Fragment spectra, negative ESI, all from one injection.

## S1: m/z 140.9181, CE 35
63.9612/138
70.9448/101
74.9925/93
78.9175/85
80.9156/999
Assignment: Reads as inorganic or metal-containing ion. tR 10.3 min.

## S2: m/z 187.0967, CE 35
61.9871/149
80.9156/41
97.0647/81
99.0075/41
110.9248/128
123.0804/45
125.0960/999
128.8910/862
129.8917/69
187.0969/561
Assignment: Ion formula probably C9H15O4-. tR 10.4 min.

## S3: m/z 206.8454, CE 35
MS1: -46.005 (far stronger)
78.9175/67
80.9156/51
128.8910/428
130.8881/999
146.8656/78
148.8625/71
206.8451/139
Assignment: Reads as inorganic or metal-containing ion. tR 10.5 min.

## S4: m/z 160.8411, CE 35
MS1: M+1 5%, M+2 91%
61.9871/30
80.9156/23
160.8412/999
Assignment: Reads as inorganic or metal-containing ion. A better scan would help confirm this. tR 10.6 min.

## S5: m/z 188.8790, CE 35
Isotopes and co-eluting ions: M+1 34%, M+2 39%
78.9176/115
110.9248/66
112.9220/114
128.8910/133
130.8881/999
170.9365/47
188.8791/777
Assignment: Reads as inorganic or metal-containing ion. tR 10.6 min.

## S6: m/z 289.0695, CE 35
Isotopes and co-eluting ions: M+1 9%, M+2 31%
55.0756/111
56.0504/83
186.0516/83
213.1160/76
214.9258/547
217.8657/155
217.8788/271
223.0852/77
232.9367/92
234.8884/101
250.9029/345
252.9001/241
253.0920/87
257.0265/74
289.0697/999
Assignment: Reads as inorganic or metal-containing ion. A better scan would help confirm this. tR 10.7 min.

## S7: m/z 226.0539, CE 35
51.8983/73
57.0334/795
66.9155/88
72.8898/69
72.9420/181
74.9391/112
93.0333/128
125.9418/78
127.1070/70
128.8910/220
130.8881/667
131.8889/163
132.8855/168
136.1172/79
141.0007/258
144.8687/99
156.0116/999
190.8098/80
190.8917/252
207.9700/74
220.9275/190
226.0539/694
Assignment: Ion formula probably C10H12NO3S-. tR 10.7 min.

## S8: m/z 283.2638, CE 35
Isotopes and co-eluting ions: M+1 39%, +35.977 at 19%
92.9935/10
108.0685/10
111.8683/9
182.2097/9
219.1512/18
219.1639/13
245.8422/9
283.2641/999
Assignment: Ion formula probably C18H35O2-. tR 10.7 min.

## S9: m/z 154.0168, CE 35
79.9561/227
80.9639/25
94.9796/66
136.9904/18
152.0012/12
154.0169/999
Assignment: Reads as inorganic or metal-containing ion. tR 10.7 min.

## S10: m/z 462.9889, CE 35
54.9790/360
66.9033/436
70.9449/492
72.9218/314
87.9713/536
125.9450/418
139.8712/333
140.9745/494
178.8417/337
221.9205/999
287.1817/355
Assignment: Reads as inorganic or metal-containing ion. tR 10.8 min.

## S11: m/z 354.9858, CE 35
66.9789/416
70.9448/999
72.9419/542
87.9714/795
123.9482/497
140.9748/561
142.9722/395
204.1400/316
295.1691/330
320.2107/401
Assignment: Reads as inorganic or metal-containing ion. tR 10.8 min.

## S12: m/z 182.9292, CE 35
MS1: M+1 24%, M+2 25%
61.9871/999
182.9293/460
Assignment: Reads as inorganic or metal-containing ion. tR 10.8 min.

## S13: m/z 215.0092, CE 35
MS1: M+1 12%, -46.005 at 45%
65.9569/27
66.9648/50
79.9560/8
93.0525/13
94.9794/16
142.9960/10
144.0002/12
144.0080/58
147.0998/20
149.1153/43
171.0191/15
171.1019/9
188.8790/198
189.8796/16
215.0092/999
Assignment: Ion formula probably C10H3N2O4-. This spectrum alone may not be enough to confirm it. tR 10.9 min.

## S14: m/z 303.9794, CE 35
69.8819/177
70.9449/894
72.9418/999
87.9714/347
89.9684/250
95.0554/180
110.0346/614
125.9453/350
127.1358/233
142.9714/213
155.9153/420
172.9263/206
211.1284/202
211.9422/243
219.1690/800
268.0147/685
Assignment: Reads as inorganic or metal-containing ion. tR 10.9 min.

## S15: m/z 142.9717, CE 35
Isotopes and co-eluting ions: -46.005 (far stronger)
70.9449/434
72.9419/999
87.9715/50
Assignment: Reads as inorganic or metal-containing ion. tR 10.9 min.

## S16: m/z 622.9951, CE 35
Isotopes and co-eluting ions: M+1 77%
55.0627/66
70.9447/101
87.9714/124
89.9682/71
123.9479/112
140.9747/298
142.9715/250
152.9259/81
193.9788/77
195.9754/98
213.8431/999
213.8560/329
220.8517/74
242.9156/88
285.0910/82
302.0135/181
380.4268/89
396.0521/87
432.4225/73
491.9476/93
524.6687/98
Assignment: Reads as inorganic or metal-containing ion. tR 11.0 min.

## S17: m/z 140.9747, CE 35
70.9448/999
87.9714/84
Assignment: Reads as inorganic or metal-containing ion. A better scan would help confirm this. tR 11.0 min.

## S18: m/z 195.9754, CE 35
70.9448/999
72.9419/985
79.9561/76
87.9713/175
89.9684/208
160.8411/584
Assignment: Reads as inorganic or metal-containing ion. tR 11.0 min.

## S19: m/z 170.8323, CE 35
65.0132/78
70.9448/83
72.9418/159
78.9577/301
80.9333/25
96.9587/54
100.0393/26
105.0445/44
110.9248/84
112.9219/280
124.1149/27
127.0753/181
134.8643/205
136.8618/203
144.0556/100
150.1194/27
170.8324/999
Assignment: Reads as inorganic or metal-containing ion. The spectrum may be mixed. tR 11.0 min.

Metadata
MS platform: Q Exactive
Sample metadata: dose: 90 nM; treatment: 13C7,15N-labelled homarine; time: 48 hours; method: HILIC negative mode DDA; setting: Puget Sound seawater, 8 m depth, summer; latitude and longitude as deposited: 48.15 N, 123.01 W; material: marine particulate matter on filter
Study: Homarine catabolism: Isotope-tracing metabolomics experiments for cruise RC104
